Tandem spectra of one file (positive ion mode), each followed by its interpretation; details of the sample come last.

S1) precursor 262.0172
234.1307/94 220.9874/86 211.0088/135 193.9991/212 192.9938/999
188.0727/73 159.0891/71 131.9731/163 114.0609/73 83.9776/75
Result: Unknown. Retention time: 1.3 min.

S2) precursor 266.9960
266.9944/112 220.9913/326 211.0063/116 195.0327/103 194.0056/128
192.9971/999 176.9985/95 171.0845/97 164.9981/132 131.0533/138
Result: Best ion formula, uncertain: C11H7O6S+. A better scan would help confirm this. Retention time: 1.3 min.
Annotated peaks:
  m/z 192.9971 C9H5O3S+ (loss of C2H2O3)
  m/z 211.0063 C9H7O4S+ (loss of C2O2)
  m/z 266.9944 C11H7O6S+ precursor

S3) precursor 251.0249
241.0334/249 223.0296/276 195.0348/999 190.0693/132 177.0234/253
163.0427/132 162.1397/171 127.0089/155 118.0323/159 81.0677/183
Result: Mass differences fit CO to 223.0296, C2H2O3 to 177.0234. Candidate ion formulas, none certain: C9H7N4O3S+ (44% of fragment height). Retention time: 1.4 min.

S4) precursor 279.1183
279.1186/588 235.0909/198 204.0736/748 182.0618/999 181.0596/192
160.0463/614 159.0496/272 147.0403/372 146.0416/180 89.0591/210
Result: Small ions: 89.0591 C4H9O2+. Commonly read as 89.0591 (polyethylene glycol unit), though other structures fit. Retention time: 2.2 min.

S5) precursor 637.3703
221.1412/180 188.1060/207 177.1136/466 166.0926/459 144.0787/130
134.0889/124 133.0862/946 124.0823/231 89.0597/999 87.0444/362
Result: Small ions: 89.0597 C4H9O2+, 87.0444 C4H7O2+. Commonly read as 89.0597 (polyethylene glycol unit), though other structures fit. Retention time: 2.7 min.

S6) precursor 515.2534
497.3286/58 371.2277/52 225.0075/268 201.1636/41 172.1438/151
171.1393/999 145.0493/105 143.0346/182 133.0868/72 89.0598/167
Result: Likely formula C22H42O11S ([M+H]+, ion C22H43O11S+). Likely class: Fatty Acyls. A better scan would help confirm this. Retention time: 3.3 min.
Annotated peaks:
  m/z 89.0598 C4H9O2+
  m/z 133.0868 C6H13O3+
  m/z 143.0346 C6H7O4+
  m/z 145.0493 C6H9O4+
  m/z 171.1393 C10H19O2+
  m/z 201.1636 C15H21+
  m/z 225.0075 C6H9O7S+
Ranked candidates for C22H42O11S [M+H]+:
  CCCCCCCCCCOCCOCCOCCOCCOC(=O)CC(C(=O)O)S(=O)(=O)O (in silico): 0.09
  CCCCCCCCCCOCCOCCOCCOCCOC(=O)C(CC(=O)O)S(=O)(=O)O (in silico): 0.04
  other: 0.87

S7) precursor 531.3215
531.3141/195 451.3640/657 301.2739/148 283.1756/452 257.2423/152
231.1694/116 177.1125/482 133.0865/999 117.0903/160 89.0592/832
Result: [M+H]+ of C24H50O10S; a weak lead is CCCCCCCCCCCCOCCOCCOCCOCCOCCOCCOS(=O)(=O)O or something close to it. Retention time: 3.7 min.
Annotated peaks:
  m/z 89.0592 C4H9O2+
  m/z 117.0903 C6H13O2+
  m/z 133.0865 C6H13O3+
  m/z 177.1125 C8H17O4+
  m/z 301.2739 C18H37O3+
  m/z 451.3640 C24H51O7+ (loss of SO3)
Ranked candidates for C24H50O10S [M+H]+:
  CCCCCCCCCCCCOCCOCCOCCOCCOCCOCCOS(=O)(=O)O: 0.55
  other: 0.45

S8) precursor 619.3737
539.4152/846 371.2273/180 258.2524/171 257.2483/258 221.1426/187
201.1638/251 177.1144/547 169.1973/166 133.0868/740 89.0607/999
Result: Likely formula C28H58O12S ([M+H]+, ion C28H59O12S+). Retention time: 3.8 min.
Annotated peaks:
  m/z 89.0607 C4H9O2+
  m/z 133.0868 C6H13O3+
  m/z 169.1973 C12H25+
  m/z 177.1144 C8H17O4+
  m/z 201.1638 C15H21+
  m/z 257.2483 C16H33O2+
  m/z 371.2273 C16H35O9+
  m/z 539.4152 C28H59O9+ (loss of SO3)
Ranked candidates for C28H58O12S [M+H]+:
  CCCCCCCCCCCCOCCOCCOCCOCCOCCOCCOCCOCCOS(=O)(=O)O: 0.49
  other: 0.51

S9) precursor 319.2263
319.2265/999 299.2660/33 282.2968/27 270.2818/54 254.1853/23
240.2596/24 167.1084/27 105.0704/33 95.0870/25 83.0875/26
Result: Best ion formula, uncertain: C20H31O3+. A better scan would help confirm this. Retention time: 4.9 min.

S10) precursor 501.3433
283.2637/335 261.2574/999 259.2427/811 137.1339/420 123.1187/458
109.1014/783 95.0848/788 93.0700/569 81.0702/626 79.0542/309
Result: Small ions: 137.1339 C10H17+, 123.1187 C9H15+. Candidate ion formulas, none certain: C27H49O8+ (96% of fragment height). Retention time: 5.6 min.

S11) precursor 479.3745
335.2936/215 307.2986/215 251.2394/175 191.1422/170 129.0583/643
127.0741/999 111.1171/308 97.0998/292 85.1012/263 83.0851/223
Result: Small ions: 111.1171 C8H15+, 85.1012 C6H13+, 83.0851 C6H11+. Retention time: 7.5 min.

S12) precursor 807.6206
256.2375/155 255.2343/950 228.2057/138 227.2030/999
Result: Best ion formula, uncertain: C44H87O12+. This ion alone may not settle the call. Retention time: 7.9 min.
Annotated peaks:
  m/z 227.2030 C14H27O2+
  m/z 255.2343 C16H31O2+

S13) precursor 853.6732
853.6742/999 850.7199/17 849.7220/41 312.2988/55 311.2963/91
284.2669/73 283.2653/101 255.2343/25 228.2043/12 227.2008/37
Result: [M+Na]+ of C48H94O10; a weak lead is CCCCCCCCCCCCCCCCCC(=O)OCCOCCOCCOCCOCCOCCOCCOC(=O)CCCCCCCCCCCCCCC or something close to it. This ion alone may not settle the call. Retention time: 8.3 min.
Annotated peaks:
  m/z 227.2008 C14H27O2+
  m/z 255.2343 C16H31O2+
  m/z 283.2653 C18H35O2+
  m/z 311.2963 C20H39O2+
  m/z 853.6742 C48H94NaO10+ precursor

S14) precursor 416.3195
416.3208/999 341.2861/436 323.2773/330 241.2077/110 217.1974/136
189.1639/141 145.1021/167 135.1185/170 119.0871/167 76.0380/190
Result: Best ion formula, uncertain: C26H42NO3+. Likely class: Steroids and steroid derivatives. Retention time: 9.4 min.
Annotated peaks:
  m/z 119.0871 C9H11+
  m/z 135.1185 C10H15+
  m/z 145.1021 C11H13+
  m/z 189.1639 C14H21+
  m/z 217.1974 C16H25+ (loss of C10H17NO3)
  m/z 323.2773 C24H35+ (loss of C2H7NO3)
  m/z 341.2861 C24H37O+ (loss of C2H5NO2)
  m/z 416.3208 C26H42NO3+ precursor

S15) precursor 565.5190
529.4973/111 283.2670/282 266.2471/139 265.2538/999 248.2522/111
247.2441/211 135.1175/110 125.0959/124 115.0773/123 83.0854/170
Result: Best ion formula, uncertain: C36H69O4+. Retention time: 9.9 min.
Annotated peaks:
  m/z 83.0854 C6H11+
  m/z 115.0773 C6H11O2+
  m/z 125.0959 C8H13O+
  m/z 135.1175 C10H15+
  m/z 247.2441 C18H31+
  m/z 265.2538 C18H33O+
  m/z 283.2670 C18H35O2+
  m/z 529.4973 C36H65O2+ (loss of 2 H2O)

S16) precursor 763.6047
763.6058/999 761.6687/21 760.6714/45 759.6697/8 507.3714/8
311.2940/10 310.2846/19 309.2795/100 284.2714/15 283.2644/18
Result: Likely formula C44H84O8 ([M+Na]+, ion C44H84NaO8+). Retention time: 10.0 min.
Annotated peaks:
  m/z 283.2644 C18H35O2+
  m/z 311.2940 C20H39O2+
  m/z 507.3714 C28H52NaO6+
  m/z 763.6058 C44H84NaO8+ precursor
Ranked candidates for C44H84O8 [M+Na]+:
  CCCCCCCCC=CCCCCCCCC(=O)OCCOCCOCCOCCOCCOC(=O)CCCCCCCCCCCCCCC (in silico): 0.17
  other: 0.83

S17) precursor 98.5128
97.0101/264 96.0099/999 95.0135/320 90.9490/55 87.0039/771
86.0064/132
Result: No annotation. Retention time: 12.6 min.

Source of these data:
Source: Homo sapiens
MS platform: maXis
Material: feces (swab extract)
Extract: 90% ethanol
Dataset: AMG 500 09202016
